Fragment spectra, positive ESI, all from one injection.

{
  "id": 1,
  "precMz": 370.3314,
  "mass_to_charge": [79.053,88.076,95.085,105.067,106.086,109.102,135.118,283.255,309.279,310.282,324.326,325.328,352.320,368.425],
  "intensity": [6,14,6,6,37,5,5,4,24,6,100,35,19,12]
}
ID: A weak lead: FA 18:1 amide of diethanolamine, C22H43NO3, [M+H]+. Estimated probability 0.62. tR 6.8 min.
Assigned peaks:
- 352.320 = C22H42NO2+ loss of H2O
- 324.326 = C21H42NO+ loss of CH2O2
- 309.279 = C20H37O2+ loss of C2H7NO
- 135.118 = C10H15+
- 109.102 = C8H13+
- 106.086 = C4H12NO2+
- 95.085 = C7H11+
- 88.076 = C4H10NO+

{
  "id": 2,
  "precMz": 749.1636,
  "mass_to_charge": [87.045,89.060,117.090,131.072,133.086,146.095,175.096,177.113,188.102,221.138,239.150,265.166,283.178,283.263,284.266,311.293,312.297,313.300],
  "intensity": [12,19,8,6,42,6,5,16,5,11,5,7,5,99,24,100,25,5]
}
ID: Low-mass fragments fit 89.060 C4H9O2+, 87.045 C4H7O2+. Possible markers: 89.060 (polyethylene glycol unit). Formula: undetermined. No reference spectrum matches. tR 7.0 min.

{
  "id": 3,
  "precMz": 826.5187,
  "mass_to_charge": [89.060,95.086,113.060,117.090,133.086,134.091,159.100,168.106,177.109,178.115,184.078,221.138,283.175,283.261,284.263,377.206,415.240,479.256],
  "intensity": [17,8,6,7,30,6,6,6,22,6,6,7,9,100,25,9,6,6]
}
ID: Low-mass fragments fit 95.086 C7H11+, 89.060 C4H9O2+. Possible markers: 89.060 (polyethylene glycol unit). Formula: undetermined. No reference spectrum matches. tR 6.7 min.

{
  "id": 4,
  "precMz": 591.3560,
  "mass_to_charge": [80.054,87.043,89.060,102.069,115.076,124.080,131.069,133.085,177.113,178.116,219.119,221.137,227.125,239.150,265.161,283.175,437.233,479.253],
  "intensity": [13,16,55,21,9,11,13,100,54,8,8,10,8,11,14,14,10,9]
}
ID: [M+H]+ of C26H54O14, probably HO-PEG13-OH, OCCOCCOCCOCCOCCOCCOCCOCCOCCOCCOCCOCCOCCO. Likely class: Organooxygen compounds. Estimated probability 0.83. tR 4.6 min.
Ranked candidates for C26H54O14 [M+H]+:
- HO-PEG13-OH, OCCOCCOCCOCCOCCOCCOCCOCCOCCOCCOCCOCCOCCO: 83%
- other: 17%
Assigned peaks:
- 283.175 = C12H27O7+ from *OCCOCCOCCOCCOCCOCCO
- 239.150 = C10H23O6+ from *OCCOCCOCCOCCOCCO
- 131.069 = C6H11O3+
- 115.076 = C6H11O2+
- 89.060 = C4H9O2+ from *CCOCCO
- 87.043 = C4H7O2+

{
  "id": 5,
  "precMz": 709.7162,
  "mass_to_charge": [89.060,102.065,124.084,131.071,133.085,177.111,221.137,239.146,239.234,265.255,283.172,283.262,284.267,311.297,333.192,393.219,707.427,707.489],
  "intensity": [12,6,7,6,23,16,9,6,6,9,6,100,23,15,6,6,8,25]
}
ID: Low-mass fragments fit 131.071 C6H11O3+, 102.065 C3H8N3O+, 89.060 C4H9O2+. Formula: undetermined. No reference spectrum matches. tR 6.9 min.

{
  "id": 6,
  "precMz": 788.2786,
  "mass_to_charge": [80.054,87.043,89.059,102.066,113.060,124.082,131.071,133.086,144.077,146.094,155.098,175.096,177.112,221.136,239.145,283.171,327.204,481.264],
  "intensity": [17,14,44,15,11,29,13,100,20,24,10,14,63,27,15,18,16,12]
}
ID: Low-mass fragments fit 131.071 C6H11O3+, 113.060 C6H9O2+, 102.066 C3H8N3O+, 89.059 C4H9O2+, 87.043 C4H7O2+. Possible markers: 89.059 (polyethylene glycol unit). Formula: undetermined. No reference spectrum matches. tR 4.5 min.

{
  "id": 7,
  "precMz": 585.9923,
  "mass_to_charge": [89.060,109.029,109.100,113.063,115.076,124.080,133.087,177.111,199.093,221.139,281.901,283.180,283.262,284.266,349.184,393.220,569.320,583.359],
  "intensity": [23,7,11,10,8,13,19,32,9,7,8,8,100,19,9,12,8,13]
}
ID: Low-mass fragments fit 115.076 C6H11O2+, 109.029 C6H5O2+, 89.060 C4H9O2+. Possible markers: 89.060 (polyethylene glycol unit). Formula: undetermined. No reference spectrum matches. tR 6.6 min.

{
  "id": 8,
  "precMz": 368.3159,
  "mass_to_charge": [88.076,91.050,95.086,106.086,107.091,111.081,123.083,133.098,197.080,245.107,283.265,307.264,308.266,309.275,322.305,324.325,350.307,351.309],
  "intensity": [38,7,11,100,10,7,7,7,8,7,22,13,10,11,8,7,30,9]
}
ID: A weak lead: FA 18:2 amide of diethanolamine, C22H41NO3, [M+H]+. Estimated probability 0.58. tR 6.3 min.
Assigned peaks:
- 350.307 = C22H40NO2+ loss of H2O
- 324.325 = C21H42NO+ loss of CO2
- 307.264 = C20H35O2+ loss of C2H7NO
- 111.081 = C7H11O+
- 106.086 = C4H12NO2+
- 95.086 = C7H11+
- 88.076 = C4H10NO+

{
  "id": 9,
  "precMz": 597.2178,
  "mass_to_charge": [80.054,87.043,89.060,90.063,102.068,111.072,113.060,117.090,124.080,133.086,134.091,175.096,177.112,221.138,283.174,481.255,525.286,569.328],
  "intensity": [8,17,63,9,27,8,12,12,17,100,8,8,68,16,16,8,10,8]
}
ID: Best ion formula, uncertain: C28H37O14+. This spectrum alone may not be enough to confirm it. Estimated probability 0.67. tR 4.5 min.
Assigned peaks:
- 283.174 = C12H27O7+
- 175.096 = C8H15O4+
- 117.090 = C6H13O2+
- 113.060 = C6H9O2+
- 89.060 = C4H9O2+
- 87.043 = C4H7O2+

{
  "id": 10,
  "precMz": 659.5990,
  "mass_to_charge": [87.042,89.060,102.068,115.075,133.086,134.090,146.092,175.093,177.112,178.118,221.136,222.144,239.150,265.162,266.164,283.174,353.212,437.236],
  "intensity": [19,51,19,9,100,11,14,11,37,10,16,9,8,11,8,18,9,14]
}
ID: Low-mass fragments fit 146.092 C5H12N3O2+, 89.060 C4H9O2+. Possible markers: 89.060 (polyethylene glycol unit). Formula: undetermined. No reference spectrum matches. tR 4.4 min.

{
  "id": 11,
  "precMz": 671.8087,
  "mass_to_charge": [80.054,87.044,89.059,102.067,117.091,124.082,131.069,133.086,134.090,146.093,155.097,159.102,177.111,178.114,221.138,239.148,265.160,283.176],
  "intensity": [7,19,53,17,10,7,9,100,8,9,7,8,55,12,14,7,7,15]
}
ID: Low-mass fragments fit 89.059 C4H9O2+, 87.044 C4H7O2+. Possible markers: 89.059 (polyethylene glycol unit). Formula: undetermined. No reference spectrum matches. tR 4.4 min.

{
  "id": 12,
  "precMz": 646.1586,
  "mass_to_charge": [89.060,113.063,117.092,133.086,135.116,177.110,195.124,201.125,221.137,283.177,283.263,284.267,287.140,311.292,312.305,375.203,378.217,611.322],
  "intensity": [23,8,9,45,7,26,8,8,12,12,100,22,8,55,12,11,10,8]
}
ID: Low-mass fragments fit 89.060 C4H9O2+. Possible markers: 89.060 (polyethylene glycol unit). Formula: undetermined. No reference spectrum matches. tR 6.9 min.

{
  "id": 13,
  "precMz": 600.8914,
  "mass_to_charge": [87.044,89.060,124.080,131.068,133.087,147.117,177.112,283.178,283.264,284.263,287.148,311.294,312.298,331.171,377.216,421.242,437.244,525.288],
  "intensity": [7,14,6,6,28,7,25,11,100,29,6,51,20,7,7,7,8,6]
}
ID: Low-mass fragments fit 147.117 C11H15+, 89.060 C4H9O2+, 87.044 C4H7O2+. Formula: undetermined. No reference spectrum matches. tR 6.9 min.

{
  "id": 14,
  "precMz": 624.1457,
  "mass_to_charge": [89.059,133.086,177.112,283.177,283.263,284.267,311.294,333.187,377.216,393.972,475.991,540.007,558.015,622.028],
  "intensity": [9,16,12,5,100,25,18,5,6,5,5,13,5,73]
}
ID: Low-mass fragments fit 89.059 C4H9O2+. Formula: undetermined. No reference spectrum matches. tR 6.9 min.

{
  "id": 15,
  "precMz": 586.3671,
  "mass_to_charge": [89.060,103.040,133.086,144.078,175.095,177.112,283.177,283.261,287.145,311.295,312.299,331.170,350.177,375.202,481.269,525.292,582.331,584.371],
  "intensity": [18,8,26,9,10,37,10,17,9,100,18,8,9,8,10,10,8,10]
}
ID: Low-mass fragments fit 103.040 C4H7O3+, 89.060 C4H9O2+. Possible markers: 89.060 (polyethylene glycol unit). Formula: undetermined. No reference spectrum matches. tR 7.0 min.

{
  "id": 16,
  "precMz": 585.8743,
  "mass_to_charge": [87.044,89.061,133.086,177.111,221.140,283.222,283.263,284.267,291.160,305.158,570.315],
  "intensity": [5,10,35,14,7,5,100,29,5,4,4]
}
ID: Low-mass fragments fit 89.061 C4H9O2+, 87.044 C4H7O2+. Formula: undetermined. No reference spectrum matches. tR 6.9 min.

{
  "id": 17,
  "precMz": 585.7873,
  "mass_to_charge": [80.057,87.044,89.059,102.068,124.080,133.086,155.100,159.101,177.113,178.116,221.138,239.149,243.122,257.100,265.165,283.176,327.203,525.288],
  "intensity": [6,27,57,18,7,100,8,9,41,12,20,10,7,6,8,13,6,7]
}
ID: Low-mass fragments fit 89.059 C4H9O2+, 87.044 C4H7O2+. Possible markers: 89.059 (polyethylene glycol unit). Formula: undetermined. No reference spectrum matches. tR 4.5 min.

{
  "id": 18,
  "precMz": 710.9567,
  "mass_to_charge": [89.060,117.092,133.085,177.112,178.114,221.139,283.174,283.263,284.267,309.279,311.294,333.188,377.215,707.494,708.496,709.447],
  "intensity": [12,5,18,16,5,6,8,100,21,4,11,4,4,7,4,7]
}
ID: Low-mass fragments fit 117.092 C6H13O2+, 89.060 C4H9O2+. Formula: undetermined. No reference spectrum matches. tR 6.9 min.

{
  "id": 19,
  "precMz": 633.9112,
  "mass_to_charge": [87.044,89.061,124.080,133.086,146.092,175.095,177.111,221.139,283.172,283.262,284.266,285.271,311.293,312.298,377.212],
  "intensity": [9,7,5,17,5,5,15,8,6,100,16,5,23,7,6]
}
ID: Low-mass fragments fit 89.061 C4H9O2+, 87.044 C4H7O2+. Formula: undetermined. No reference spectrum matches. tR 6.9 min.

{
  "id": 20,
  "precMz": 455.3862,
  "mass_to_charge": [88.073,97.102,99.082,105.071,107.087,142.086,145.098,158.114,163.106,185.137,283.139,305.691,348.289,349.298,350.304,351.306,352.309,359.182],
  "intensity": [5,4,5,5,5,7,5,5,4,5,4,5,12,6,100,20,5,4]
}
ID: Ranked ion formulas (unconfirmed): C26H51N2O4+, score 0.08. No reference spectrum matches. tR 5.5 min.

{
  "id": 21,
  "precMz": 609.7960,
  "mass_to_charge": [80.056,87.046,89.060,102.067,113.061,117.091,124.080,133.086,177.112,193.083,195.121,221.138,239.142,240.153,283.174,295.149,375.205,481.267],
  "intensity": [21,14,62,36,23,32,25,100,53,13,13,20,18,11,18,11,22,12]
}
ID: Low-mass fragments fit 113.061 C6H9O2+, 89.060 C4H9O2+. Possible markers: 89.060 (polyethylene glycol unit). Formula: undetermined. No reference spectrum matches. tR 4.5 min.

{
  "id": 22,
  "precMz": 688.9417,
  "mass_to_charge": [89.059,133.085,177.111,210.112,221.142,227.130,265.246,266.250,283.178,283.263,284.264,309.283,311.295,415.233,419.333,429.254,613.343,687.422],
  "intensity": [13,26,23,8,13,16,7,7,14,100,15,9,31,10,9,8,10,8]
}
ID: Low-mass fragments fit 89.059 C4H9O2+. Formula: undetermined. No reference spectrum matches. tR 6.9 min.

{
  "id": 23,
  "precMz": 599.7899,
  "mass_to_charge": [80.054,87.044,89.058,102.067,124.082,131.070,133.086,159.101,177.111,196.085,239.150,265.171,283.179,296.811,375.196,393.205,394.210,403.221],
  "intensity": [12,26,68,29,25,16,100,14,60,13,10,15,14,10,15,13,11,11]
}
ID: Low-mass fragments fit 87.044 C4H7O2+. Formula: undetermined. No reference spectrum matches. tR 4.5 min.

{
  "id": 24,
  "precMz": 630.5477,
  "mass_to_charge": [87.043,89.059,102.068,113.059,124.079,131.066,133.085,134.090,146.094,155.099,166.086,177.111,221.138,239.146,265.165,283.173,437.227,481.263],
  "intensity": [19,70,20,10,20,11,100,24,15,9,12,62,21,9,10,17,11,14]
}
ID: Low-mass fragments fit 89.059 C4H9O2+, 87.043 C4H7O2+. Possible markers: 89.059 (polyethylene glycol unit). Formula: undetermined. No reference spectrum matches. tR 4.5 min.

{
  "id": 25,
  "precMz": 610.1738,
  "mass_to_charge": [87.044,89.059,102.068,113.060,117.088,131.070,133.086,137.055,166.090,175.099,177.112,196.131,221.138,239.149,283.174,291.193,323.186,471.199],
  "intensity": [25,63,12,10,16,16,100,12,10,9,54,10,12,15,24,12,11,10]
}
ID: Low-mass fragments fit 113.060 C6H9O2+, 87.044 C4H7O2+. Formula: undetermined. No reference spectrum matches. tR 4.3 min.

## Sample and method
Sample origin: Homo sapiens
Instrument: maXis
Study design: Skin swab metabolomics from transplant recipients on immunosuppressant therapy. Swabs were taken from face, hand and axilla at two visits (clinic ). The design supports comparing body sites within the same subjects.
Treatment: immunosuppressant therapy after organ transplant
Material: face skin swab
Clinical group: transplant recipients, chronic illness
Extract: methanol 100%
Method: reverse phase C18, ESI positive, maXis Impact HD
Time: clinic visit
Side: Left
Study: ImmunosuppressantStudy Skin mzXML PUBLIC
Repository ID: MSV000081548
